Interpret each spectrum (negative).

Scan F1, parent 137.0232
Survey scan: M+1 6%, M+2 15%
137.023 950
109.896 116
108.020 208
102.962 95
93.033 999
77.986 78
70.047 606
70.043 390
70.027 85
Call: Mass differences fit CO2 to 93.033. Retention time: 25.9 min. CE 21.5.

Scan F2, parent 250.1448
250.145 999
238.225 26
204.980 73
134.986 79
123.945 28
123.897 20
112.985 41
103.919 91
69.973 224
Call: Reads as inorganic or metal-containing ion. A better scan would help confirm this. The spectrum may be mixed. Retention time: 25.9 min. CE 21.5.

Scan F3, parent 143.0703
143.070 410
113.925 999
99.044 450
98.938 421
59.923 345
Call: Reads as inorganic or metal-containing ion. A better scan would help confirm this. The spectrum may be mixed. Retention time: 25.9 min. CE 21.5.

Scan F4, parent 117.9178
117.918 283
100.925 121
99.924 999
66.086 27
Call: Reads as inorganic or metal-containing ion. A better scan would help confirm this. The spectrum may be mixed. Retention time: 25.9 min. CE 21.5.

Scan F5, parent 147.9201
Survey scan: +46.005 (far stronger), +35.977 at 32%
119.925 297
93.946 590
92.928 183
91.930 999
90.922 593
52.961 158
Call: Reads as inorganic or metal-containing ion. Retention time: 26.0 min. CE 21.5.

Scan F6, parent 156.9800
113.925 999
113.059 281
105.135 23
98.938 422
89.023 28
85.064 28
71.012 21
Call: Reads as inorganic or metal-containing ion. The spectrum may be mixed. Retention time: 26.0 min. CE 21.5.

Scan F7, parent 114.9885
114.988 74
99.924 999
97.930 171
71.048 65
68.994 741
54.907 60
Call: Reads as inorganic or metal-containing ion. A better scan would help confirm this. The spectrum may be mixed. Retention time: 26.0 min. CE 21.5.

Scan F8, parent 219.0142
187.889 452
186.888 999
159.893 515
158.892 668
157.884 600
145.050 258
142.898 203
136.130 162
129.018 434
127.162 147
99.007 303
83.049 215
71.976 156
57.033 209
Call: Reads as inorganic or metal-containing ion. Retention time: 26.0 min. CE 21.5.

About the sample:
Sample origin: Solanum lycopersicum
MS platform: Thermo Q Exactive Plus Orbitrap
Material: roots
Method: C30 reversed phase, negative mode
Treatment: hypoxia (48 h waterlogging)
Strain: Moneymaker
Extract: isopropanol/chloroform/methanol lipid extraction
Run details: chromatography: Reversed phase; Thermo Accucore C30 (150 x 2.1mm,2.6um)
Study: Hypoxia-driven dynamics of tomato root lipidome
